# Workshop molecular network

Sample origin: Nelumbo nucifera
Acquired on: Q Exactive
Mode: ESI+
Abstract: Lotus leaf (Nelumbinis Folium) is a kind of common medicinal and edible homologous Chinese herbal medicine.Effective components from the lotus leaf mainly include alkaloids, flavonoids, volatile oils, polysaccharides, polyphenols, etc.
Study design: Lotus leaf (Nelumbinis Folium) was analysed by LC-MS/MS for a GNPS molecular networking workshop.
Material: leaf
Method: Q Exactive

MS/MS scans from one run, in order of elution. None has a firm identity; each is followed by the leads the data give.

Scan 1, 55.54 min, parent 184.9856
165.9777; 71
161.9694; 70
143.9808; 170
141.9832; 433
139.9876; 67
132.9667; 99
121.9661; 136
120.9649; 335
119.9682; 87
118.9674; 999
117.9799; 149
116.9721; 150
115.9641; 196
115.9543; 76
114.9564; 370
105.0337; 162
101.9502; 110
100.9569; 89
Reads as inorganic or metal-containing ion. Estimated probability 0.80.

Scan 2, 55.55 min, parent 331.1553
331.1542; 65 (C20H19N4O+ precursor)
238.0972; 162 (C14H12N3O+ (loss of C6H7N))
213.1214; 162
212.1179; 999 (C13H14N3+)
195.0916; 146 (C13H11N2+)
137.0710; 95 (C7H9N2O+)
120.0640; 49
119.0604; 360 (C7H7N2+)
116.0530; 57
98.9845; 401
95.0858; 68 (C7H11+)
94.0655; 255 (C6H8N+)
88.0220; 66
57.0706; 72 (C4H9+)
Ion formula probably C20H19N4O+. Class: Benzene and substituted derivatives. Estimated probability 0.69.
Structure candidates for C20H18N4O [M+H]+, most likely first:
- 0.34 1-(N,N'-diphenylcarbamimidoyl)-3-phenylurea, O=C(NC(=Nc1ccccc1)Nc1ccccc1)Nc1ccccc1
- 0.66 other

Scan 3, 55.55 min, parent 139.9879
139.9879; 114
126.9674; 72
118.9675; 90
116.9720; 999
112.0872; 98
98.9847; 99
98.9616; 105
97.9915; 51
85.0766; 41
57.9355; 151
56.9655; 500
Reads as inorganic or metal-containing ion. Estimated probability 0.80.

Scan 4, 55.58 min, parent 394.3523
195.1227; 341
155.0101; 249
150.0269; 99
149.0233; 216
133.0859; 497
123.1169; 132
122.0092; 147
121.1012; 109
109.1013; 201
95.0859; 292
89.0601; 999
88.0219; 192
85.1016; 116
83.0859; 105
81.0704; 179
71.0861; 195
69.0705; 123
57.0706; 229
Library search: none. Formula: undetermined. Low-mass fragments fit 133.0859 C6H13O3+, 123.1169 C9H15+, 121.1012 C9H13+, 109.1013 C8H13+, 95.0859 C7H11+, 89.0601 C4H9O2+, 85.1016 C6H13+, 83.0859 C6H11+, 81.0704 C6H9+.

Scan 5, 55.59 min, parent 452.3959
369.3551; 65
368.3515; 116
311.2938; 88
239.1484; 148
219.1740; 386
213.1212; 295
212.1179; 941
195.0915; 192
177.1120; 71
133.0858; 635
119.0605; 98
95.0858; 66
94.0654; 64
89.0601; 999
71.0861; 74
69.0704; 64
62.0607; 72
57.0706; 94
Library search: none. Formula: undetermined. Low-mass fragments fit 133.0858 C6H13O3+, 119.0605 C7H7N2+, 95.0858 C7H11+, 94.0654 C6H8N+, 89.0601 C4H9O2+, 71.0861 C5H11+, 69.0704 C5H9+.

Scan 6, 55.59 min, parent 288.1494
288.1489; 999 (C19H18N3+ precursor)
286.3090; 37
219.1754; 28
196.0950; 97
195.0915; 639 (C13H11N2+ (loss of C6H7N))
119.9937; 151
95.0860; 38 (C7H11+)
94.0655; 77 (C6H8N+)
88.0218; 27
81.0704; 36 (C6H9+)
57.0707; 37 (C4H9+)
Tentatively Triphenylguanidine, c1ccc(N=C(Nc2ccccc2)Nc2ccccc2)cc1 or a related isomer (C19H17N3, [M+H]+). Estimated probability 0.55.
Structure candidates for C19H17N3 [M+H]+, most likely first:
- 0.45 Triphenylguanidine, c1ccc(N=C(Nc2ccccc2)Nc2ccccc2)cc1
- 0.03 C.I. Basic Red 9, N=C1C=CC(=C(c2ccc(N)cc2)c2ccc(N)cc2)C=C1
- 0.52 other

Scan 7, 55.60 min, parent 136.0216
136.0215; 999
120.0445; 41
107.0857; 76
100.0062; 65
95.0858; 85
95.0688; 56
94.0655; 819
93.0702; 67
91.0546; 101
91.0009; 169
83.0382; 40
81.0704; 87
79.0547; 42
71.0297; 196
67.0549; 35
Ion formula probably C7H6NS+. The call may need more than this one scan. Some main peaks are unassigned, so the spectrum may be mixed.

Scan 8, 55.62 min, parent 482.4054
283.1752; 49 (C12H27O7+)
220.1774; 141
219.1741; 928 (C15H23O+)
177.1120; 109
133.0859; 567
90.0633; 44
89.0601; 999
71.0862; 46 (C5H11+)
57.0706; 64 (C4H9+)
Likely formula C25H52O7 ([M+NH4]+, ion C25H56NO7+). This scan alone may not settle the call. Estimated probability 0.87.
Structure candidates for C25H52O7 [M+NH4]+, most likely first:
- 0.17 CCCCCCCCCCCCCOCCOCCOCCOCCOCCOCCO
- 0.10 CCCCCCCCCCCC(C)OCCOCCOCCOCCOCCOCCO (in silico)
- 0.03 CC(C)CCCCCCCCCCOCCOCCOCCOCCOCCOCCO
- 0.70 other

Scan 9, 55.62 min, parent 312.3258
312.3261; 999 (C20H42NO+ precursor)
310.3087; 43
270.2787; 70 (C17H36NO+ (loss of C3H6))
219.1741; 176
123.1167; 37 (C9H15+)
109.1013; 92 (C8H13+)
97.1015; 56 (C7H13+)
95.0859; 103 (C7H11+)
85.1016; 86 (C6H13+)
83.0860; 90 (C6H11+)
81.0703; 88 (C6H9+)
72.0450; 58 (C3H6NO+)
71.0861; 132 (C5H11+)
69.0705; 93 (C5H9+)
67.0549; 45 (C5H7+)
57.0706; 180 (C4H9+)
57.0342; 39 (C3H5O+)
55.0550; 37 (C4H7+)
Likely formula C20H41NO ([M+H]+, ion C20H42NO+). Estimated probability 0.85.

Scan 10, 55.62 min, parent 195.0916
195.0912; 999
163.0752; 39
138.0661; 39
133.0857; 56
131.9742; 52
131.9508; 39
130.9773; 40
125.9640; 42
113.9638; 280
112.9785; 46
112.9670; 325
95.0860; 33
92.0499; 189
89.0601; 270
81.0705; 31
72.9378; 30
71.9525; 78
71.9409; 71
Ion formula probably C13H11N2+. May be an in-source fragment.

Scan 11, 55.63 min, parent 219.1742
219.1740; 999 (C15H23O+ precursor)
205.1592; 14 (C14H21O+ (loss of CH2))
204.1458; 20
203.1428; 106 (C14H19O+ (loss of CH4))
135.9263; 6
Likely formula C15H22O ([M+H]+, ion C15H23O+). Estimated probability 0.73.
Structure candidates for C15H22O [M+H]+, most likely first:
- 0.08 3,4,4a,8,8-pentamethyl-6,7-dihydro-5H-naphthalen-2-one, CC1=C(C)C2(C)CCCC(C)(C)C2=CC1=O
- 0.05 2,2,3,4,5,6,7-heptamethyl-4H-1-benzofuran, CC1=C2OC(C)(C)C(C)=C2C(C)C(C)=C1C
- 0.87 other

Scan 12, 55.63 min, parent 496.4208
283.1747; 45 (C12H27O7+)
219.1740; 146 (C15H23O+)
177.1119; 105
133.0859; 537
90.0634; 46
89.0601; 999
85.1016; 64 (C6H13+)
71.0861; 84 (C5H11+)
57.0706; 81 (C4H9+)
Tentatively 3,6,9,12,15,18-Hexaoxadotriacontan-1-ol, CCCCCCCCCCCCCCOCCOCCOCCOCCOCCOCCO or a related isomer (C26H54O7, [M+NH4]+). Class: Organooxygen compounds. Estimated probability 0.57.
Structure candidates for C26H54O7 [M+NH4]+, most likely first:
- 0.57 3,6,9,12,15,18-Hexaoxadotriacontan-1-ol, CCCCCCCCCCCCCCOCCOCCOCCOCCOCCOCCO
- 0.43 other

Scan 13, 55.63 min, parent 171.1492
171.1491; 999 (C9H19N2O+ precursor)
156.0933; 42
131.1622; 49
131.0856; 48
130.1590; 695
128.9511; 94
128.1431; 41 (C8H18N+ (loss of HNCO))
116.9719; 54
109.1011; 69 (C8H13+ (loss of CH6N2O))
93.0578; 58
89.0714; 708 (C3H9N2O+ (loss of C6H10))
88.9529; 94
83.0861; 114 (C6H11+ (loss of C3H8N2O))
72.0450; 400 (C3H6NO+ (loss of C6H13N))
69.0704; 58 (C5H9+)
67.0548; 41 (C5H7+)
57.0706; 72 (C4H9+)
55.0551; 71 (C4H7+)
Tentatively 3-Cyclohexyl-1,1-dimethylurea, CN(C)C(=O)NC1CCCCC1 (C9H18N2O, [M+H]+). Estimated probability 0.51.
Structure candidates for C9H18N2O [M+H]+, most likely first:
- 0.51 3-Cyclohexyl-1,1-dimethylurea, CN(C)C(=O)NC1CCCCC1
- 0.49 other

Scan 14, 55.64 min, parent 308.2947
308.2943; 454 (C20H38NO+ precursor)
184.1693; 73 (C11H22NO+)
170.1538; 88 (C10H20NO+)
156.1380; 165 (C9H18NO+)
142.1225; 193 (C8H16NO+)
128.1069; 257 (C7H14NO+)
123.1169; 92 (C9H15+)
114.0914; 233 (C6H12NO+)
109.1013; 165 (C8H13+)
97.1015; 138 (C7H13+)
95.0859; 217 (C7H11+)
83.0860; 203 (C6H11+)
81.0704; 199 (C6H9+)
72.0450; 999 (C3H6NO+)
69.0705; 265 (C5H9+)
67.0548; 103 (C5H7+)
57.0706; 70 (C4H9+)
55.0550; 131 (C4H7+)
A weak lead: FA 18:2 amide of dimethylamine, C20H37NO, [M+H]+. Estimated probability 0.50.

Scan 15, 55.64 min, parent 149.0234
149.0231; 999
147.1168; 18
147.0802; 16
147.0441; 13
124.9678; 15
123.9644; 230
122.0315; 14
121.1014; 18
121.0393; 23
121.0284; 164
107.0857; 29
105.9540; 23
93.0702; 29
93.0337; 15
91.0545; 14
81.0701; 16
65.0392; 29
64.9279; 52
Ion formula probably C8H5O3+.

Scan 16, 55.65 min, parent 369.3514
369.3498; 398 (C27H45+ precursor)
285.0090; 476
161.1323; 617 (C12H17+)
149.1323; 294 (C11H17+)
147.1165; 790 (C11H15+)
135.1168; 482 (C10H15+)
129.0546; 299
123.1168; 464 (C9H15+)
119.0492; 999
109.1013; 623 (C8H13+)
107.0858; 272 (C8H11+)
95.0858; 661 (C7H11+)
91.0581; 361
89.0601; 298
83.0860; 323 (C6H11+)
81.0704; 568 (C6H9+)
73.0474; 441
57.0706; 427 (C4H9+)
Composition C27H45+; not identified further. Class: Steroids and steroid derivatives. Estimated probability 0.97.
Structure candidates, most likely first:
- 0.07 Cholestan-3-One, CC(C)CCCC(C)C1CCC2C3CCC4CC(=O)CCC4(C)C3CCC12C as [M+H-H2O]+
- 0.05 Cholesterol, CC(C)CCCC(C)C1CCC2C3CC=C4CC(O)CCC4(C)C3CCC12C as [M+H-H2O]+
- 0.05 9,10-seco-5,7,10(19)-cholestatriene, C=C1CCCCC1=CC=C1CCCC2(C)C1CCC2C(C)CCCC(C)C as [M+H]+
- 0.04 CC(C)CCCC(C)C1CCC2C3C(O)CC4=CCCCC4(C)C3CCC12C as [M+H-H2O]+
- 0.79 other

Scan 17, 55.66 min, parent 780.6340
780.6343; 109 (C46H86NO8+ precursor)
219.1741; 220 (C15H23O+)
184.0731; 41
178.1071; 42 (C7H16NO4+)
132.1018; 253 (C6H14NO2+)
104.1072; 999 (C5H14NO+)
60.0815; 51 (C3H10N+)
Ion formula probably C46H86NO8+.

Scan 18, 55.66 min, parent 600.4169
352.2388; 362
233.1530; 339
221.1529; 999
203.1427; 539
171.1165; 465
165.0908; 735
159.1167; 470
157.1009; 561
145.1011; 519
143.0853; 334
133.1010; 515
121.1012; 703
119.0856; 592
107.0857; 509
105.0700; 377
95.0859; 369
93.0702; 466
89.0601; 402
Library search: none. Formula: undetermined. Low-mass fragments fit 171.1165 C13H15+, 159.1167 C12H15+, 157.1009 C12H13+, 145.1011 C11H13+, 143.0853 C11H11+, 133.1010 C10H13+, 121.1012 C9H13+, 119.0856 C9H11+, 107.0857 C8H11+, 105.0700 C8H9+, 95.0859 C7H11+, 93.0702 C7H9+, 89.0601 C4H9O2+.

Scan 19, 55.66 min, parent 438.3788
239.1481; 165
222.1019; 80
219.1738; 103 (C15H23O+)
177.1119; 88
135.1170; 54 (C10H15+)
133.0859; 656
123.1166; 68 (C9H15+)
121.1012; 85 (C9H13+)
109.1013; 110 (C8H13+)
107.0857; 78 (C8H11+)
95.0859; 134 (C7H11+)
93.0702; 70 (C7H9+)
90.0634; 66
89.0601; 999
81.0703; 115 (C6H9+)
71.0860; 55 (C5H11+)
60.0451; 95
57.0706; 112 (C4H9+)
Likely formula C23H48O6 ([M+NH4]+, ion C23H52NO6+). Class: Organooxygen compounds. This scan alone may not settle the call. Estimated probability 0.84.
Structure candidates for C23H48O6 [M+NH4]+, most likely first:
- 0.23 2-[2-[2-[2-(2-tridecoxyethoxy)ethoxy]ethoxy]ethoxy]ethanol, CCCCCCCCCCCCCOCCOCCOCCOCCOCCO
- 0.77 other

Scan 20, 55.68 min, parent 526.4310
310.1546; 84
219.1739; 284 (C15H23O+)
212.1185; 42
177.1118; 122
134.0889; 47
133.0858; 599
95.0859; 52 (C7H11+)
90.0632; 51
89.0601; 999
Ion formula probably C27H60NO8+. Estimated probability 0.69.
Structure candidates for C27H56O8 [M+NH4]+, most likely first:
- 0.44 CCCCCCCCCCCCCOCCOCCOCCOCCOCCOCCOCCO
- 0.03 CC(C)CCCCCCCCCCOCCOCCOCCOCCOCCOCCOCCO
- 0.53 other

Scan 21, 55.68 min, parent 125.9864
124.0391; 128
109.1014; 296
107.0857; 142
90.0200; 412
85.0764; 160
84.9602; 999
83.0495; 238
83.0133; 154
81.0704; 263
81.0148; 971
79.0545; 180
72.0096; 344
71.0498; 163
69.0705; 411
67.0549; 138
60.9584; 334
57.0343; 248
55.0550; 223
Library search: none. Formula: undetermined.

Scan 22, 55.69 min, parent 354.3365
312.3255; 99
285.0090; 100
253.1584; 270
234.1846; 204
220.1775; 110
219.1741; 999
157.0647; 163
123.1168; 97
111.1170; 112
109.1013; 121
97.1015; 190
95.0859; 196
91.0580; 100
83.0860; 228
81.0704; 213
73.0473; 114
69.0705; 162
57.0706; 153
Likely formula C22H40O2 ([M+NH4]+, ion C22H44NO2+). Some main peaks are unassigned, so the spectrum may be mixed.

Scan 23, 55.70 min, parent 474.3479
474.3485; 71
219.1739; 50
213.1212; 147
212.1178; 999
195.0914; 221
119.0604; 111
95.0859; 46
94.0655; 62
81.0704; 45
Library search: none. Formula candidates: C31H44N3O+ 0.19. Low-mass fragments fit 119.0604 C7H7N2+, 94.0655 C6H8N+.

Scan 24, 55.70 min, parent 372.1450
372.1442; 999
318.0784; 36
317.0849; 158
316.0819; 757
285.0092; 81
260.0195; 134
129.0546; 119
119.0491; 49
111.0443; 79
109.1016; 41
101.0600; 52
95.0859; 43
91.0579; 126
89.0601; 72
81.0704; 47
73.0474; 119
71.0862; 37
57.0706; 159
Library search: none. Formula candidates: C20H22NO6+ 0.09. Mass differences fit C4H8 to 316.0819. Low-mass fragments fit 129.0546 C6H9O3+, 111.0443 C6H7O2+, 109.1016 C8H13+, 101.0600 C5H9O2+, 95.0859 C7H11+, 89.0601 C4H9O2+, 81.0704 C6H9+.

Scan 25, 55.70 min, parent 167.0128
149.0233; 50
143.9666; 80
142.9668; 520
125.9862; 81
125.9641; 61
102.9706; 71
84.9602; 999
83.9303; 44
Reads as inorganic or metal-containing ion. Estimated probability 0.80.
